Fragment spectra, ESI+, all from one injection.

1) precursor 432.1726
61.0289 13 C2H5O2+
85.0286 49 C4H5O2+
90.0551 100
91.0391 30 C3H7O3+
91.0585 4
97.0285 21 C5H5O2+
127.0390 30 C6H7O3+
145.0496 44 C6H9O4+
163.0603 41 C6H11O5+
365.1057 9
-> Ion formula probably C15H30NO13+. (p = 0.58). Retention time: 19 s.

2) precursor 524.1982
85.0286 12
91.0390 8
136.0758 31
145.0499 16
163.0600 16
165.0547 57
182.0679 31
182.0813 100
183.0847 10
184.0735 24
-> By mass alone: 163.0600 C6H11O5+, 145.0499 C6H9O4+, 136.0758 C8H10NO+, 91.0390 C3H7O3+, 85.0286 C4H5O2+. Possible markers: 163.0600 (hexose oxonium), 136.0758 (tyrosine immonium). Retention time: 21 s.

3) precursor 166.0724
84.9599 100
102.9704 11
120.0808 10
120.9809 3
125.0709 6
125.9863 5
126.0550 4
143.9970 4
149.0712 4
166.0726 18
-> Composition C6H8N5O+; not identified further. A better scan would help confirm this. Much of the strong signal is not assigned to this ion. Retention time: 22 s.

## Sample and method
Species: Homo sapiens
Instrument: Q Exactive
Material: human milk
Repository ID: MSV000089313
